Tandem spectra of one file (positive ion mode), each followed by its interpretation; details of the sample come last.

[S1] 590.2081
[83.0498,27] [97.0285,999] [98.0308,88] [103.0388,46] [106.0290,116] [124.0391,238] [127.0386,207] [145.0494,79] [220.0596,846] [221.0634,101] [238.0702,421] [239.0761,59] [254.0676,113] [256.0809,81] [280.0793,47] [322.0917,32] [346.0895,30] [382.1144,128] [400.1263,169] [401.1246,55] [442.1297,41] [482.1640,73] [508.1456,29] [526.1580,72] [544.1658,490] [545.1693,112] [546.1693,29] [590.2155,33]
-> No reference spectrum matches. Tentative formulas, best first: C26H40NO10S2+ (score 0.18, explains 92%). Precursor loses C2H6O to 544.1658. Low-mass fragments fit 145.0494 C6H9O4+, 127.0386 C6H7O3+, 124.0391 C6H6NO2+, 97.0285 C5H5O2+. It comes off at 3.7 min.

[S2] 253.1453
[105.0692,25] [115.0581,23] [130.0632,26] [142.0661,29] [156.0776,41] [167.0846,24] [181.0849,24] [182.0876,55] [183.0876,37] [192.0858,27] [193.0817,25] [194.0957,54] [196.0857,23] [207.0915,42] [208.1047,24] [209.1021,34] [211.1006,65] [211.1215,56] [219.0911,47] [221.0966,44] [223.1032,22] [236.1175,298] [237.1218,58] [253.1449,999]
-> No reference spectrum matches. Tentative formulas, best first: C15H17N4+ (score 0.78, explains 27%). The first would be C15H16N4 as [M+H]+. Assuming C15H17N4+: assigned ions: 236.1175 C15H14N3+, 207.0915 C14H11N2+, 194.0957 C14H12N+, 167.0846 C13H11+, 105.0692 C8H9+. Precursor loses NH3 to 236.1175. It comes off at 4.1 min.

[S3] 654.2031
[97.0283,886] [C5H5O2+] [98.0308,51] [106.0274,103] [124.0384,137] [C6H6NO2+] [127.0390,124] [C6H7O3+] [129.0550,40] [C6H9O3+] [145.0487,93] [C6H9O4+] [196.0599,38] [220.0606,999] [C11H10NO4+] [221.0648,135] [238.0711,590] [C11H12NO5+] [239.0744,97] [254.0650,141] [C11H12NO6+] [256.0808,52] [C11H14NO6+] [280.0823,79] [C13H14NO6+] [348.1041,32] [364.0999,41] [365.1677,44] [382.1163,105] [400.1234,226] [C17H22NO10+] [401.1290,41] [482.1615,109] [C19H30O14+•] [483.1652,36] [508.1425,36] [526.1579,52] [544.1639,638] [C23H30NO14+] [545.1676,168] [546.1681,47]
-> Best ion formula, uncertain: C29H36NO16+. Confidence 0.59. It comes off at 3.5 min.

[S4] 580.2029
[97.0286,999] [C5H5O2+] [98.0314,58] [106.0282,132] [C6H4NO+] [109.0292,30] [111.0450,41] [124.0392,176] [C6H6NO2+] [127.0399,67] [129.0545,65] [C6H9O3+] [139.0368,22] [147.0444,32] [196.0624,62] [220.0607,865] [C11H10NO4+] [221.0643,91] [238.0707,249] [C11H12NO5+] [254.0664,274] [C11H12NO6+] [255.0684,42] [256.0807,54] [C11H14NO6+] [280.0807,77] [C13H14NO6+] [287.0557,42] [C15H11O6+] [322.0939,35] [346.0926,34] [364.1006,27] [382.1100,32] [400.1224,49] [C17H22NO10+] [424.1236,67] [C19H22NO10+] [442.1340,729] [C19H24NO11+] [443.1401,167] [444.1390,39]
-> C27H34NO13+; most likely C27H33NO13 as [M+H]+. No structure assigned. Confidence 0.85. It comes off at 4.1 min.

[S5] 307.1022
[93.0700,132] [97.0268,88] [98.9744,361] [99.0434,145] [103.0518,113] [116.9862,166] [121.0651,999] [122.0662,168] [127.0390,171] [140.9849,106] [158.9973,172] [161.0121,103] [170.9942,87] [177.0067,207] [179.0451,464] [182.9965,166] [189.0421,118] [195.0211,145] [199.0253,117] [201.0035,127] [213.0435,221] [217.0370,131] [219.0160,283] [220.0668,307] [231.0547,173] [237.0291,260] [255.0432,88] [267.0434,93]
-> Composition C12H19O9+; not identified further. This scan alone may not settle the call. Some main peaks are unassigned, so the spectrum may be mixed. It comes off at 3.6 min.

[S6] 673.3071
[85.0287,94] [C4H5O2+] [103.0393,351] [C4H7O3+] [127.0391,859] [C6H7O3+] [137.0956,388] [C9H13O+] [145.0496,999] [C6H9O4+] [163.0605,364] [C6H11O5+] [165.0907,188] [C10H13O2+] [187.0569,75] [205.0699,101] [C8H13O6+] [239.1790,62] [C18H23+] [257.1917,104] [267.1736,228] [C19H23O+] [271.0802,120] [C12H15O7+] [275.1991,244] [276.2060,60] [285.1850,441] [C19H25O2+] [286.1891,137] [289.0917,108] [C12H17O8+] [303.1947,166] [C19H27O3+] [307.1023,192] [C12H19O9+] [313.1798,276] [C20H25O3+] [314.1825,95] [331.1911,539] [C20H27O4+] [332.1912,99] [349.2013,312] [C20H29O5+] [350.2047,91] [367.2106,276] [C20H31O6+] [368.2128,82]
-> C32H49O15+; most likely C32H48O15 as [M+H]+. No structure assigned. Confidence 0.81. It comes off at 4.1 min.

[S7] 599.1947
[97.0284,9] [C5H5O2+] [115.0376,12] [121.0631,8] [C6H10NaO+] [127.0391,16] [C6H7O3+] [133.0504,11] [145.0490,17] [C6H9O4+] [163.0602,9] [C6H11O5+] [339.0763,34] [C8H19O14+] [357.0845,64] [358.0870,11] [381.0865,19] [C10H21O15+] [399.0947,22] [455.1516,35] [C19H28NaO11+] [461.1263,16] [C17H26NaO13+] [467.1518,13] [C20H28NaO11+] [471.1171,51] [472.1224,14] [489.1281,29] [497.1641,12] [513.1277,45] [514.1290,14] [537.1946,136] [C24H34NaO12+ loss of CH2O3] [538.1996,37] [539.1747,36] [540.1826,9] [555.1379,29] [581.1826,12] [C25H34NaO14+ loss of H2O] [599.1948,999] [C25H36NaO15+ (precursor)]
-> C25H36NaO15+; most likely C25H36O15 as [M+Na]+. No structure assigned. Confidence 0.77. It comes off at 3.5 min.
Candidates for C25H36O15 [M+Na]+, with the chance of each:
0.21 CC(O)(CC(=O)O)CC(=O)OCC1OC(OCCc2ccc(O)cc2)C(OC2OCC(O)(CO)C2O)C(O)C1O
0.79 something else

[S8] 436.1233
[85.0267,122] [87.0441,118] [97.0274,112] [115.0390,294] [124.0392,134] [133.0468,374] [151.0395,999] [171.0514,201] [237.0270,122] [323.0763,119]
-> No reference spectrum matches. No confident formula. Low-mass fragments fit 124.0392 C6H6NO2+, 115.0390 C5H7O3+, 87.0441 C4H7O2+. It comes off at 3.5 min.

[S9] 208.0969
[93.0696,18] [103.0542,137] [C8H7+] [104.0566,11] [107.0490,19] [120.0805,999] [C8H10N+ loss of C3H4O3] [121.0835,70] [131.0487,14] [135.0909,24] [136.0987,11] [146.0840,15] [149.1067,53] [150.1152,29] [161.1071,150] [162.1096,19] [163.1240,10] [166.0870,17]
-> Best ion formula, uncertain: C11H14NO3+. This spectrum alone may not be enough to confirm it. Confidence 0.71. It comes off at 3.4 min.

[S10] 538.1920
[97.0283,999] [C5H5O2+] [98.0318,53] [106.0289,106] [C6H4NO+] [121.0637,16] [124.0390,136] [C6H6NO2+] [196.0611,36] [220.0605,779] [C11H10NO4+] [221.0637,103] [222.0671,11] [238.0710,159] [C11H12NO5+] [239.0740,20] [254.0659,197] [C11H12NO6+] [255.0693,27] [256.0793,36] [280.0818,34] [322.0925,13] [334.0921,14] [376.1378,11] [382.1108,12] [400.1237,291] [C17H22NO10+] [401.1266,67] [402.1292,11]
-> Tentatively O=C(OCC1(O)COC(OC2C(Oc3ccc(CCO)cc3)OC(CO)C(O)C2O)C1O)c1cccnc1 or a related isomer (C25H31NO12, [M+H]+). Confidence 0.56. It comes off at 3.6 min.
Candidates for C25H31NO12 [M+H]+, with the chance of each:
0.56 O=C(OCC1(O)COC(OC2C(Oc3ccc(CCO)cc3)OC(CO)C(O)C2O)C1O)c1cccnc1
0.08 O=C(OCC1(O)COC(OC2C(Oc3ccc(CCO)cc3)OC(CO)C(O)C2O)C1O)c1ccccn1
0.36 something else

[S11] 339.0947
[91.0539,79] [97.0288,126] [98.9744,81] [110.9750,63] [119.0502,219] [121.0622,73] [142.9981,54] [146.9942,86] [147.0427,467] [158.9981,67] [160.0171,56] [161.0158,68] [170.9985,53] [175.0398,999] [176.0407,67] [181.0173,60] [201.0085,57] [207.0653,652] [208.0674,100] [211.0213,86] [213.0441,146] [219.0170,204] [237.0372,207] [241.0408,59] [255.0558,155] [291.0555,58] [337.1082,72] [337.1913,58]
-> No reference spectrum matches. No confident formula. Low-mass fragments fit 97.0288 C5H5O2+, 91.0539 C7H7+. It comes off at 4.2 min.

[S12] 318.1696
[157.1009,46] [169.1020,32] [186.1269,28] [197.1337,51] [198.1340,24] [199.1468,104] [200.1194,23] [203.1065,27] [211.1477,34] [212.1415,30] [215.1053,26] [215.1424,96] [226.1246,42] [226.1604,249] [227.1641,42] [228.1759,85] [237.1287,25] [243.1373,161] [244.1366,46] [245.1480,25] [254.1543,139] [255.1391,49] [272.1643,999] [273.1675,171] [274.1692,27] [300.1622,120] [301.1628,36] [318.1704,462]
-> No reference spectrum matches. Tentative formulas, best first: C18H24NO4+ (score 0.91, explains 46%). The first would be C18H23NO4 as [M+H]+. Assuming C18H24NO4+: assigned ions: 272.1643 C17H22NO2+, 254.1543 C17H20NO+, 243.1373 C16H19O2+, 215.1424 C15H19O+, 157.1009 C12H13+. Precursor loses CH2O2 to 272.1643, C2H5NO2 to 243.1373. It comes off at 3.8 min.

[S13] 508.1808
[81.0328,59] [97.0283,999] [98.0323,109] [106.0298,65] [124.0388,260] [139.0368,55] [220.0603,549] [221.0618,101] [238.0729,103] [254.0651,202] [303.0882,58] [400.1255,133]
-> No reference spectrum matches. No confident formula. Low-mass fragments fit 97.0283 C5H5O2+. It comes off at 4.0 min.

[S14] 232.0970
[79.0540,13] [91.0546,999] [C7H7+] [92.0577,63] [103.0556,12] [105.0687,13] [115.0539,24] [116.0602,14] [118.0668,26] [129.0679,20] [130.0647,23] [131.0860,39] [141.0694,18] [143.0717,22] [144.0783,16] [158.0970,891] [C11H12N+ loss of C2H2O3] [159.1002,74] [186.0910,765] [C12H12NO+ loss of CH2O2] [187.0966,79] [188.0990,15]
-> C13H14NO3+; most likely C13H13NO3 as [M+H]+. No structure assigned. Confidence 0.86. It comes off at 4.0 min.
Candidates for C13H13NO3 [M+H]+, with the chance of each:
0.09 O=C(O)C(Cc1ccccc1)N1CC=CC1=O (in silico)
0.04 O=C(O)C1CCC(=O)N1C=Cc1ccccc1 (in silico)
0.04 1-benzyl-3-oxa-8-azabicyclo[3.2.1]octane-2,4-dione, O=C1OC(=O)C2(Cc3ccccc3)CCC1N2
0.83 something else

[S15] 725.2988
[127.0409,21] [145.0544,14] [359.0944,52] [C13H20NaO10+] [377.1187,13] [389.1947,78] [390.1925,13] [722.2877,19] [725.3000,999] [C33H50NaO16+ (precursor)]
-> Best ion formula, uncertain: C33H50NaO16+. Confidence 0.71. It comes off at 4.3 min.

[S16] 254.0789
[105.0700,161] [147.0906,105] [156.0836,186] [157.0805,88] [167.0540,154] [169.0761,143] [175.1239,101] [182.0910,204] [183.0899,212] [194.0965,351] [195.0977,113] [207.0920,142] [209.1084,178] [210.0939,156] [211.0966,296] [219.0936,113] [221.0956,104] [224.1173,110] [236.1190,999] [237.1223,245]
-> Composition C13H13NNaO3+; not identified further. Another ion of the same compound would help confirm this. It comes off at 4.1 min.

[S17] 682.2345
[97.0284,754] [C5H5O2+] [98.0324,30] [103.0390,40] [106.0287,64] [C6H4NO+] [124.0393,109] [C6H6NO2+] [127.0383,106] [C6H7O3+] [145.0491,58] [C6H9O4+] [196.0611,34] [220.0603,999] [C11H10NO4+] [221.0637,105] [238.0712,470] [C11H12NO5+] [239.0751,64] [254.0669,124] [256.0814,76] [C11H14NO6+] [280.0820,55] [C13H14NO6+] [322.0927,26] [376.1396,31] [382.1138,99] [C17H20NO9+] [383.1162,27] [400.1240,266] [C17H22NO10+] [401.1284,46] [482.1670,88] [C22H28NO11+] [483.1696,27] [526.1560,85] [C23H28NO13+] [544.1660,766] [C23H30NO14+] [545.1698,190] [546.1735,53] [682.2335,54] [C31H40NO16+ (precursor)]
-> C31H40NO16+; most likely C31H39NO16 as [M+H]+. No structure assigned. Confidence 0.82. It comes off at 4.0 min.

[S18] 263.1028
[103.0542,71] [C8H7+] [104.0550,23] [111.0439,30] [115.0524,99] [119.0494,24] [130.0642,604] [C9H8N+] [131.0488,144] [C9H7O+] [132.0480,25] [133.0763,17] [140.0495,54] [C10H6N+] [141.0561,17] [143.0476,37] [144.0815,22] [157.0555,22] [158.0601,520] [C10H8NO+] [159.0441,22] [159.0646,64] [185.0467,33] [186.0551,999] [C11H8NO2+ loss of C2H7NO2] [187.0578,149] [199.1242,17] [204.0642,42] [214.0486,28] [227.1178,54] [232.0593,109] [C12H10NO4+ loss of CH5N] [233.0610,20] [245.1268,39] [246.0768,47] [C13H12NO4+ loss of NH3]
-> Best ion formula, uncertain: C13H15N2O4+. Confidence 0.67. It comes off at 3.6 min.

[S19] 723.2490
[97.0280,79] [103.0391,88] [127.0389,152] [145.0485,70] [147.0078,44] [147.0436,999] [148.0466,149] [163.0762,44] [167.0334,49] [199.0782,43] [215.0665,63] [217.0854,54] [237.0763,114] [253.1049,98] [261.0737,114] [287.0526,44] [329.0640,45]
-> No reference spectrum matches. No confident formula. Low-mass fragments fit 127.0389 C6H7O3+, 103.0391 C4H7O3+. It comes off at 3.9 min.

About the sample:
Source given for the study: food metagenome
Instrument: maXis
Study design: Untargeted LC-MS/MS foodomics survey of many different foods (plants, meats, fish, teas, nuts) extracted with ethanol. Each sample is a different food item, so the design is a catalogue of food types rather than an intervention.
Sample: material: peanut butter; food type: Peanut_butter_reduced_sugar; method: C18 RP-UHPLC, positive mode, Bruker maXis Impact; setting: food; extract: ethanol
Data set: GFOP - Food subset - Ion Identity Networking
Keywords: GFOP, Food, FoodOmics, untargeted metabolomics
